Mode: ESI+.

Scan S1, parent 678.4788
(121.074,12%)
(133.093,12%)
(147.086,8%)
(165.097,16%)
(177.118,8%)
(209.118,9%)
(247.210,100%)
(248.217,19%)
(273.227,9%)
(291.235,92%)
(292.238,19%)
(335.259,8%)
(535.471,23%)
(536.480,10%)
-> Ion formula probably C35H68NO11+. A better scan would help confirm this. Estimated probability 0.73. RT = 7.6 min.
Peak formulas, by exact mass: m/z 209.118 C12H17O3+; m/z 247.210 C17H27O+; m/z 291.235 C19H31O2+; m/z 335.259 C21H35O3+; m/z 535.471 C34H63O4+
Ranked candidates for C35H64O11 [M+NH4]+: CCCCCCCCCc1ccc(OCCOCCOCCOCCOCCOCCOCCOCCOCCOCCO)cc1: 0.17; CCCCCCC(C)(C)c1ccc(OCCOCCOCCOCCOCCOCCOCCOCCOCCOCCO)cc1: 0.10; something else: 0.73

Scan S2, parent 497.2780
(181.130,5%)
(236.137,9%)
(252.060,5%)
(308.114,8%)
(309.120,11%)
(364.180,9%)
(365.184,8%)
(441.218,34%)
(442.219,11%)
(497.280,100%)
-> [M+Na]+ of C28H43O4P; best candidate, uncertain: bis(2,4-ditert-butylphenyl) hydrogen phosphate, CC(C)(C)c1ccc(OP(=O)(O)Oc2ccc(C(C)(C)C)cc2C(C)(C)C)c(C(C)(C)C)c1. Class: Organic phosphoric acids and derivatives. Another ion of the same compound would help confirm this. Estimated probability 0.50. RT = 9.1 min.
Peak formulas, by exact mass: m/z 365.184 C18H31NaO4P+; m/z 441.218 C24H35NaO4P+ loss of C4H8; m/z 497.280 precursor

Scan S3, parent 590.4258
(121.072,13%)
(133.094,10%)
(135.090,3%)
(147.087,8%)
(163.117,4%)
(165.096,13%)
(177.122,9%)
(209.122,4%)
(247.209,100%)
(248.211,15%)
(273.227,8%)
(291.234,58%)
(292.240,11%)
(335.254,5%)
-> [M+NH4]+ of C31H56O9; best candidate, uncertain: CCCCCCCCCc1ccc(OCCOCCOCCOCCOCCOCCOCCOCCO)cc1. Estimated probability 0.64. RT = 7.7 min.
Peak formulas, by exact mass: m/z 247.209 C17H27O+; m/z 291.234 C19H31O2+
Ranked candidates for C31H56O9 [M+NH4]+: CCCCCCCCCc1ccc(OCCOCCOCCOCCOCCOCCOCCOCCO)cc1: 0.64; CCCCC(CCCC)c1ccc(OCCOCCOCCOCCOCCOCCOCCOCCO)cc1: 0.03; something else: 0.33

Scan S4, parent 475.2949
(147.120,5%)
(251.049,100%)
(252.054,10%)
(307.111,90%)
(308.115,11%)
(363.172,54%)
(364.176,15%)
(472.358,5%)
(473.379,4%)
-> Composition C28H44O4P+; not identified further. Estimated probability 1.00. RT = 11.1 min.
Peak formulas, by exact mass: m/z 307.111 C16H20O4P+; m/z 363.172 C20H28O4P+

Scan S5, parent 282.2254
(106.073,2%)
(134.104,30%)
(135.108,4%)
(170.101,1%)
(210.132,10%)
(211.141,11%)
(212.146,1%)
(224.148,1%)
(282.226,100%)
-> Ion formula probably C17H32NS+. RT = 9.3 min

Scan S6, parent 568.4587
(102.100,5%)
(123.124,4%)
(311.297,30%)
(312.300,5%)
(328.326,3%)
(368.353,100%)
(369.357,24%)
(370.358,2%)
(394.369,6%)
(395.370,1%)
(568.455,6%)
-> Likely formula C33H61NO6 ([M+H]+, ion C33H62NO6+). Estimated probability 0.84. RT = 8.9 min.
Peak formulas, by exact mass: m/z 311.297 C20H39O2+; m/z 368.353 C23H46NO2+; m/z 394.369 C25H48NO2+; m/z 568.455 precursor
Ranked candidates for C33H61NO6 [M+H]+: CCCCCCCCCCCCCCCCCC(=O)OCCN1C(C)(C)CC(OC(=O)CCC(=O)O)CC1(C)C (in silico): 0.21; something else: 0.79

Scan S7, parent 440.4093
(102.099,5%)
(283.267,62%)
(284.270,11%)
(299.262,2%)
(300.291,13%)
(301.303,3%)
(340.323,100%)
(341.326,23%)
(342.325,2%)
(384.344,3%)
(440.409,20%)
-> Likely formula C27H53NO3 ([M+H]+, ion C27H54NO3+). A better scan would help confirm this. Estimated probability 0.89. RT = 7.9 min.
Peak formulas, by exact mass: m/z 283.267 C18H35O2+; m/z 300.291 C18H38NO2+; m/z 340.323 C21H42NO2+; m/z 440.409 precursor
Ranked candidates for C27H53NO3 [M+H]+: CCCCCCCCCCCCCCCC(=O)OCCN1C(C)(C)CC(O)CC1(C)C (in silico): 0.18; something else: 0.82

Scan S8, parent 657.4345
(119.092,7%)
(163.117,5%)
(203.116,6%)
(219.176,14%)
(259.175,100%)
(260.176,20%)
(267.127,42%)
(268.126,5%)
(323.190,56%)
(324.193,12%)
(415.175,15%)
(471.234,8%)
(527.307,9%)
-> Likely formula C39H60O8 ([M+H]+, ion C39H61O8+). RT = 9.1 min

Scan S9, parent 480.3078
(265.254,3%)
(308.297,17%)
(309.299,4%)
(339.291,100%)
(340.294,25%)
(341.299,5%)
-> A weak lead: LPE 18:1, C23H46NO7P, [M+H]+. A better scan would help confirm this. Estimated probability 0.53. RT = 7.2 min.
Peak formulas, by exact mass: m/z 308.297 C20H38NO+; m/z 339.291 C21H39O3+

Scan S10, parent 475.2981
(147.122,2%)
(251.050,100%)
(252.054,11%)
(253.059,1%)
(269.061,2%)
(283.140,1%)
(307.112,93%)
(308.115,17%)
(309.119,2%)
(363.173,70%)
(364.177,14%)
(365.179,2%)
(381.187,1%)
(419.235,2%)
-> Likely formula C28H43O4P ([M+H]+, ion C28H44O4P+). Estimated probability 0.90. RT = 9.1 min.
Peak formulas, by exact mass: m/z 307.112 C16H20O4P+; m/z 363.173 C20H28O4P+
Ranked candidates for C28H43O4P [M+H]+: bis(2,4-ditert-butylphenyl) hydrogen phosphate, CC(C)(C)c1ccc(OP(=O)(O)Oc2ccc(C(C)(C)C)cc2C(C)(C)C)c(C(C)(C)C)c1: 0.30; bis(2,6-ditert-butylphenyl) hydrogen phosphate, CC(C)(C)c1cccc(C(C)(C)C)c1OP(=O)(O)Oc1c(C(C)(C)C)cccc1C(C)(C)C: 0.07; CC(C)(C)CC(C)(C)c1ccc(OP(=O)(O)Oc2ccc(C(C)(C)CC(C)(C)C)cc2)cc1: 0.04; bis(3,5-ditert-butylphenyl) hydrogen phosphate, CC(C)(C)c1cc(OP(=O)(O)Oc2cc(C(C)(C)C)cc(C(C)(C)C)c2)cc(C(C)(C)C)c1: 0.03; something else: 0.56

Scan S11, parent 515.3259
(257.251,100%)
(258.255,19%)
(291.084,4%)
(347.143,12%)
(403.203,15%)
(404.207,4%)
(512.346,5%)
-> Ion formula probably C31H48O4P+. A better scan would help confirm this. Some main peaks are unassigned, so the spectrum may be mixed. RT = 10.2 min

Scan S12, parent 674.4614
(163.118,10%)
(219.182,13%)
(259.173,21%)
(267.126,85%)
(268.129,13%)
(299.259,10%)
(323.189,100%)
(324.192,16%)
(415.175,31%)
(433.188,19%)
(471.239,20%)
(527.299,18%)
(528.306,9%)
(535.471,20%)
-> Likely CC(C)(C)c1cc(CCC(=O)OCC(CO)(CO)COC(=O)CCc2cc(C(C)(C)C)c(O)c(C(C)(C)C)c2)cc(C(C)(C)C)c1O (C39H60O8, [M+NH4]+). Estimated probability 0.76. RT = 9.0 min.
Peak formulas, by exact mass: m/z 259.173 C17H23O2+; m/z 267.126 C14H19O5+; m/z 299.259 C18H35O3+; m/z 323.189 C18H27O5+; m/z 433.188 C23H29O8+
Ranked candidates for C39H60O8 [M+NH4]+: CC(C)(C)c1cc(CCC(=O)OCC(CO)(CO)COC(=O)CCc2cc(C(C)(C)C)c(O)c(C(C)(C)C)c2)cc(C(C)(C)C)c1O: 0.76; something else: 0.24

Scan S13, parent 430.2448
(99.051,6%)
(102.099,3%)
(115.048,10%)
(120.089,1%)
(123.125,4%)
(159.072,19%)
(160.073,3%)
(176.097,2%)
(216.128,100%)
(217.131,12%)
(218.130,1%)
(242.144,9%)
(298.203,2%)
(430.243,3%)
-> Composition C21H36NO8+; not identified further. A better scan would help confirm this. Some main peaks are unassigned, so the spectrum may be mixed. RT = 3.2 min

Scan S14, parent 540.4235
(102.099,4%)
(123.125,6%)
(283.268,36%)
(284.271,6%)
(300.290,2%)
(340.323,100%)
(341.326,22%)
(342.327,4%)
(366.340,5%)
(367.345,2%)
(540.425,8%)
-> Likely formula C31H57NO6 ([M+H]+, ion C31H58NO6+). Estimated probability 0.80. RT = 8.1 min.
Peak formulas, by exact mass: m/z 283.268 C18H35O2+; m/z 340.323 C21H42NO2+; m/z 366.340 C23H44NO2+; m/z 540.425 precursor
Ranked candidates for C31H57NO6 [M+H]+: CCCCCCCCCCCCCCCC(=O)OCCN1C(C)(C)CC(OC(=O)CCC(=O)O)CC1(C)C (in silico): 0.23; something else: 0.77

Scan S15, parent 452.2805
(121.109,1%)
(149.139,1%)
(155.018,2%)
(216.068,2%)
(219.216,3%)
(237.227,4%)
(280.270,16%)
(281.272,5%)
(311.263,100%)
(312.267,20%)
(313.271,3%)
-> Ion formula probably C21H43NO7P+. Class: Glycerophospholipids. A better scan would help confirm this. Estimated probability 0.89. RT = 6.5 min.
Peak formulas, by exact mass: m/z 311.263 C19H35O3+

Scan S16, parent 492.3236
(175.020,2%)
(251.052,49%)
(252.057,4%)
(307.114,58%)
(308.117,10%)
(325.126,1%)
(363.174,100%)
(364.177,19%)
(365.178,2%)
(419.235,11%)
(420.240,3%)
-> [M+NH4]+ of C28H43O4P; best candidate, uncertain: bis(2,4-ditert-butylphenyl) hydrogen phosphate, CC(C)(C)c1ccc(OP(=O)(O)Oc2ccc(C(C)(C)C)cc2C(C)(C)C)c(C(C)(C)C)c1. Estimated probability 0.63. RT = 9.1 min.
Peak formulas, by exact mass: m/z 307.114 C16H20O4P+; m/z 363.174 C20H28O4P+; m/z 419.235 C24H36O4P+ loss of C4H11N
Ranked candidates for C28H43O4P [M+NH4]+: bis(2,4-ditert-butylphenyl) hydrogen phosphate, CC(C)(C)c1ccc(OP(=O)(O)Oc2ccc(C(C)(C)C)cc2C(C)(C)C)c(C(C)(C)C)c1: 0.63; bis(2,6-ditert-butylphenyl) hydrogen phosphate, CC(C)(C)c1cccc(C(C)(C)C)c1OP(=O)(O)Oc1c(C(C)(C)C)cccc1C(C)(C)C: 0.04; bis(3,5-ditert-butylphenyl) hydrogen phosphate, CC(C)(C)c1cc(OP(=O)(O)Oc2cc(C(C)(C)C)cc(C(C)(C)C)c2)cc(C(C)(C)C)c1: 0.03; something else: 0.30

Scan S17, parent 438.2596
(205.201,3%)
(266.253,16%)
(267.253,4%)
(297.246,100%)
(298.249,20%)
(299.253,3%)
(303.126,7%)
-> Composition C20H41NO7P+; not identified further. Class: Glycerophospholipids. A better scan would help confirm this. Estimated probability 0.92. RT = 6.0 min.
Peak formulas, by exact mass: m/z 297.246 C18H33O3+

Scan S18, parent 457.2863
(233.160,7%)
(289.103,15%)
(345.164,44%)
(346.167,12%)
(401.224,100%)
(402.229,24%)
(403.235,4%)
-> Ion formula probably C28H42O3P+. Estimated probability 0.71. RT = 9.9 min.
Peak formulas, by exact mass: m/z 289.103 C16H18O3P+; m/z 345.164 C20H26O3P+; m/z 401.224 C24H34O3P+ loss of C4H8
Ranked candidates for C28H41O3P [M+H]+: CC(C)(C)c1cc(C(C)(C)C)c2op(O)oc3c(C(C)(C)C)cc(C(C)(C)C)cc3c2c1: 0.27; something else: 0.73

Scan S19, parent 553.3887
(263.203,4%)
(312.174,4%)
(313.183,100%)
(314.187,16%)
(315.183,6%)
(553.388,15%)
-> Likely formula C30H58O5S ([M+Na]+, ion C30H58NaO5S+). Estimated probability 0.71. RT = 11.4 min.
Ranked candidates for C30H58O5S [M+Na]+: Didodecyl 3,3'-sulphinylbispropionate, CCCCCCCCCCCCOC(=O)CC[S+]([O-])CCC(=O)OCCCCCCCCCCCC: 0.37; something else: 0.63

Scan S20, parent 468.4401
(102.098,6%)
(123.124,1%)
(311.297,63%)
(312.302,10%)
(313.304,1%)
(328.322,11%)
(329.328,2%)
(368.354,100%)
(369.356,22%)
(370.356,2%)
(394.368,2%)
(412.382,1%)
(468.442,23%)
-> Tentatively CCCCCCCCCCCCCCCCCC(=O)OCCN1C(C)(C)CC(O)CC1(C)C or a related isomer (C29H57NO3, [M+H]+). Class: Fatty Acyls. Estimated probability 0.63. RT = 8.8 min.
Peak formulas, by exact mass: m/z 311.297 C20H39O2+; m/z 328.322 C20H42NO2+; m/z 368.354 C23H46NO2+; m/z 468.442 precursor
Ranked candidates for C29H57NO3 [M+H]+: CCCCCCCCCCCCCCCCCC(=O)OCCN1C(C)(C)CC(O)CC1(C)C: 0.63; something else: 0.37

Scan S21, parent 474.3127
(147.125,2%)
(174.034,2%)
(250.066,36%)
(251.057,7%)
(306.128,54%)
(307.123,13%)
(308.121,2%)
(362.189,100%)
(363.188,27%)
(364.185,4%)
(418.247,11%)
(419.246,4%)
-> Ion formula probably C28H45NO3P+. Estimated probability 0.72. RT = 9.6 min.
Peak formulas, by exact mass: m/z 306.128 C16H21NO3P+; m/z 362.189 C20H29NO3P+
Ranked candidates for C28H44NO3P [M+H]+: CC(C)(C)c1ccc(OP(N)(=O)Oc2ccc(C(C)(C)C)cc2C(C)(C)C)c(C(C)(C)C)c1 (in silico): 0.18; something else: 0.82

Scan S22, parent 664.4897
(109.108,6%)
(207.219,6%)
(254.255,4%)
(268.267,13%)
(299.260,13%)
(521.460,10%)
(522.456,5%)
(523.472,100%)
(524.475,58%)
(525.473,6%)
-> Probably PE 30:0, C35H70NO8P, as [M+H]+. A better scan would help confirm this. Estimated probability 0.77. RT = 9.2 min.
Peak formulas, by exact mass: m/z 268.267 C17H34NO+; m/z 299.260 C18H35O3+; m/z 521.460 C33H61O4+; m/z 522.456 C32H60NO4+; m/z 523.472 C33H63O4+

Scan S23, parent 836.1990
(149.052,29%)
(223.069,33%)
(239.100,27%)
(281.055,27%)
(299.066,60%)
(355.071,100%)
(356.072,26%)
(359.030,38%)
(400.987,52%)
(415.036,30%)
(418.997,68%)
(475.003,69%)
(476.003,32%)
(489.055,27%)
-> Likely siloxane background ion. A better scan would help confirm this. Estimated probability 0.93. RT = 11.5 min

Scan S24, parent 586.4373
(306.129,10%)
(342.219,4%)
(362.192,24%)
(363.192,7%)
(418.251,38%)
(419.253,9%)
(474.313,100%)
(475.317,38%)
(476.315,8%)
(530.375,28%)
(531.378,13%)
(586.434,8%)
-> Likely formula C36H60NO3P ([M+H]+, ion C36H61NO3P+). Estimated probability 0.83. RT = 11.8 min.
Peak formulas, by exact mass: m/z 362.192 C20H29NO3P+; m/z 418.251 C24H37NO3P+; m/z 474.313 C28H45NO3P+; m/z 530.375 C32H53NO3P+ loss of C4H8
Ranked candidates for C36H60NO3P [M+H]+: CCCCN(CCCC)P(=O)(Oc1ccc(C(C)(C)C)cc1C(C)(C)C)Oc1ccc(C(C)(C)C)cc1C(C)(C)C (in silico): 0.11; CC(C)(C)c1cc(C(C)(C)C)c(OP(N)(=O)Oc2c(C(C)(C)C)cc(C(C)(C)C)cc2C(C)(C)C)c(C(C)(C)C)c1 (in silico): 0.03; something else: 0.86

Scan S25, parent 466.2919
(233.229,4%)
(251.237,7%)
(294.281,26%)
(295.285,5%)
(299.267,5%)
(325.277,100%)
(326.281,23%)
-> A weak lead: LPE 17:1, C22H44NO7P, [M+H]+. Estimated probability 0.53. RT = 6.8 min.
Peak formulas, by exact mass: m/z 251.237 C17H31O+; m/z 294.281 C19H36NO+; m/z 325.277 C20H37O3+

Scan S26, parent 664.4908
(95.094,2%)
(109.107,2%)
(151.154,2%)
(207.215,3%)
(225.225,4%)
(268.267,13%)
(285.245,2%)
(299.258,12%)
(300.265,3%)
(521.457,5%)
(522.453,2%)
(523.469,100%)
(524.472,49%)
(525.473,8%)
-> Ion formula probably C35H71NO8P+. A better scan would help confirm this. Estimated probability 0.58. RT = 13.1 min.
Peak formulas, by exact mass: m/z 268.267 C17H34NO+; m/z 299.258 C18H35O3+

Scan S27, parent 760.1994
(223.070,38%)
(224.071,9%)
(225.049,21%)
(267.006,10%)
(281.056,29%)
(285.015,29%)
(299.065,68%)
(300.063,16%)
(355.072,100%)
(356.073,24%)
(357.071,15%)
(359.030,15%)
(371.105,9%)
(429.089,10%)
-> Likely siloxane background ion. A better scan would help confirm this. Estimated probability 0.70. RT = 11.9 min

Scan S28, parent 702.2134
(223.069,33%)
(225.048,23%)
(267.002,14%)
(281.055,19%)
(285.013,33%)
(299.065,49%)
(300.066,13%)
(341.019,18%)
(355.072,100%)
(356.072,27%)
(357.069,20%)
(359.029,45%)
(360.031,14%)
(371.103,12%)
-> Likely siloxane background ion. Estimated probability 0.95. RT = 10.7 min

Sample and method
Source: Xanthomonas retroflexus and Paenibacillus amylolyticus
Acquired on: microTOF LC
Medium: 50% tryptic soy agar
Extract: pooled methanol, butanol and ethyl acetate
Treatment: co-culture interaction zone
Time: 24 h
Data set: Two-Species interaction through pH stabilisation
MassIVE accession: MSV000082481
